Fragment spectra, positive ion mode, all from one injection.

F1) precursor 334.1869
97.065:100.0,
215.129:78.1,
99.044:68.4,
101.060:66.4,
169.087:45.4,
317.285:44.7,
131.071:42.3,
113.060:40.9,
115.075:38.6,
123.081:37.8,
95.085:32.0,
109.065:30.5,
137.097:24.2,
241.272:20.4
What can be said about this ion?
C15H28NO7+; most likely C15H24O7 as [M+NH4]+. No structure assigned. A better scan would help confirm this. It comes off at 390 s.
Fragment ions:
- 95.085 C7H11+
- 97.065 C6H9O+
- 99.044 C5H7O2+
- 101.060 C5H9O2+
- 109.065 C7H9O+
- 113.060 C6H9O2+
- 115.075 C6H11O2+
- 123.081 C8H11O+
- 131.071 C6H11O3+
- 137.097 C9H13O+
- 169.087 C9H13O3+
- 215.129 C11H19O4+

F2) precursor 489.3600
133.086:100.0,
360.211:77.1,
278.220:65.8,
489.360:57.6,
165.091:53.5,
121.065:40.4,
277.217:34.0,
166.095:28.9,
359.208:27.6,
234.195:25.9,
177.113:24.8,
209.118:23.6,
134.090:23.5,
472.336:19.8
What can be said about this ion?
Ion formula C26H50NO7+; adduct and structure open. The selected precursor is its M+1 isotope peak. It comes off at 372 s.

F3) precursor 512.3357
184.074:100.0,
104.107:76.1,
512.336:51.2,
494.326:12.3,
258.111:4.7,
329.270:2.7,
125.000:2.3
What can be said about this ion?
Tentatively the lipid LPC 16:0;O (C24H50NO8P, [M+H]+). It comes off at 400 s.
Fragment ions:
- 104.107 C5H14NO+
- 184.074 C5H15NO4P+
- 258.111 C8H21NO6P+
- 494.326 C24H49NO7P+ (H2O lost)
- 512.336 precursor

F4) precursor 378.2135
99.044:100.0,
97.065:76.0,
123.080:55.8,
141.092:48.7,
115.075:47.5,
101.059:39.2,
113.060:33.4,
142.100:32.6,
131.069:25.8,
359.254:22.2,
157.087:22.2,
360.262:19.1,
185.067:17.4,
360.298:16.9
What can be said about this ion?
Candidate ion formulas, none certain: C17H32NO8+, score 0.54. If right, neutral C17H28O8, [M+NH4]+. Assuming C17H32NO8+: fragment formulas: 157.087 C8H13O3+, 141.092 C8H13O2+, 123.080 C8H11O+, 115.075 C6H11O2+, 113.060 C6H9O2+, 101.059 C5H9O2+, 99.044 C5H7O2+, 97.065 C6H9O+. It comes off at 373 s.

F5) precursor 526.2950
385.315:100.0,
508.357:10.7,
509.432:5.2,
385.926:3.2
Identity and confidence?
Ion formula C27H45NO7P+; adduct and structure open. A better scan would help confirm this. It comes off at 396 s.

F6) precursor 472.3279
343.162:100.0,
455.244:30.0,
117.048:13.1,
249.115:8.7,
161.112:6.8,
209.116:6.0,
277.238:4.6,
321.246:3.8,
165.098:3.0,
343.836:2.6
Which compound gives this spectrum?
Ion formula C25H46NO7+; adduct and structure open. A better scan would help confirm this. It comes off at 393 s.

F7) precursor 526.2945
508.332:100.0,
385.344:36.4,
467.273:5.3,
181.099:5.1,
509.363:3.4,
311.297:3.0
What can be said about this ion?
Ion formula C27H45NO7P+; adduct and structure open. A better scan would help confirm this. It comes off at 404 s.

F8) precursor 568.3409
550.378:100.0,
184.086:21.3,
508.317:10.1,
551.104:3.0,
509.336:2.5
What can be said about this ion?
Ion formula C30H51NO7P+; adduct and structure open. A better scan would help confirm this. Some main peaks are unassigned, so the spectrum may be mixed. It comes off at 392 s.

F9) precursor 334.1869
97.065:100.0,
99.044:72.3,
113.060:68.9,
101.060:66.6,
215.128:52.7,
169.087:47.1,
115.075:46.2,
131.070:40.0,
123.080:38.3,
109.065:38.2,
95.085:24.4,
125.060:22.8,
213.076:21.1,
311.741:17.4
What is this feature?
C15H28NO7+; most likely C15H24O7 as [M+NH4]+. No structure assigned. A better scan would help confirm this. It comes off at 374 s.
Fragment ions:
- 95.085 C7H11+
- 97.065 C6H9O+
- 99.044 C5H7O2+
- 101.060 C5H9O2+
- 109.065 C7H9O+
- 113.060 C6H9O2+
- 115.075 C6H11O2+
- 123.080 C8H11O+
- 125.060 C7H9O2+
- 131.070 C6H11O3+
- 169.087 C9H13O3+
- 215.128 C11H19O4+

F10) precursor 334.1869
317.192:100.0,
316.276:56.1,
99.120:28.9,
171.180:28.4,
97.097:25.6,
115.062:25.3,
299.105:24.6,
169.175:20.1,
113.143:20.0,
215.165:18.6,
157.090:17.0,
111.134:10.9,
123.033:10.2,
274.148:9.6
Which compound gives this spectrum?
Tentative composition C15H28NO7+. A better scan would help confirm this. Some main peaks are unassigned, so the spectrum may be mixed. It comes off at 390 s.

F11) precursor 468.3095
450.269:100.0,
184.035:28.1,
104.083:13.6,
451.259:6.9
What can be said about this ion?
Ion formula C22H47NO7P+; adduct and structure open. A better scan would help confirm this. Some main peaks are unassigned, so the spectrum may be mixed. It comes off at 382 s.

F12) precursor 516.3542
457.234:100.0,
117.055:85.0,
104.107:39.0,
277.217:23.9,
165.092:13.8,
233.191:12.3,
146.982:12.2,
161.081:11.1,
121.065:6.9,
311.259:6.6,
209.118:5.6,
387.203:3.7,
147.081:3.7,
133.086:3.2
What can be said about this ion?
Ion formula C27H50NO8+; adduct and structure open. Likely class: Benzene and substituted derivatives. It comes off at 387 s.
Fragment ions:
- 117.055 C5H9O3+
- 121.065 C8H9O+
- 161.081 C7H13O4+
- 165.092 C10H13O2+
- 209.118 C12H17O3+
- 233.191 C16H25O+
- 277.217 C18H29O2+
- 311.259 C19H35O3+

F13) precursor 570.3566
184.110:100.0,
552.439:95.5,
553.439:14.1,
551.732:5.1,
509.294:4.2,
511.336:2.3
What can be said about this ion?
Ion formula C30H53NO7P+; adduct and structure open. A better scan would help confirm this. Some main peaks are unassigned, so the spectrum may be mixed. It comes off at 406 s.

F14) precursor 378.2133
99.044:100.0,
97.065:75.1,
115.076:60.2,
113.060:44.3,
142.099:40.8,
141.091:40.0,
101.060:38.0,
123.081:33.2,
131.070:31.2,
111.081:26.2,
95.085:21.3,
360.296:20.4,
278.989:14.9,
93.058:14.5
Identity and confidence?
Tentative composition C17H32NO8+. The call may need more than this one scan. It comes off at 392 s.
Fragment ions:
- 95.085 C7H11+
- 97.065 C6H9O+
- 99.044 C5H7O2+
- 101.060 C5H9O2+
- 111.081 C7H11O+
- 113.060 C6H9O2+
- 115.076 C6H11O2+
- 123.081 C8H11O+
- 131.070 C6H11O3+
- 141.091 C8H13O2+

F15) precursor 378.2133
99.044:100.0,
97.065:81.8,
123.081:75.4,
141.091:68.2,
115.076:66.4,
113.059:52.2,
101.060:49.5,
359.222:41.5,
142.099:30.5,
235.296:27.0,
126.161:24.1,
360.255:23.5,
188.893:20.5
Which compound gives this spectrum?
Tentative composition C17H32NO8+. The call may need more than this one scan. It comes off at 383 s.
Fragment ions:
- 97.065 C6H9O+
- 99.044 C5H7O2+
- 101.060 C5H9O2+
- 113.059 C6H9O2+
- 115.076 C6H11O2+
- 123.081 C8H11O+
- 141.091 C8H13O2+

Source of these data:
Acquired on: LTQ Velos ETD
Method: LC-MS/MS lipidomics positive mode
Run type: pooled QC
Dataset: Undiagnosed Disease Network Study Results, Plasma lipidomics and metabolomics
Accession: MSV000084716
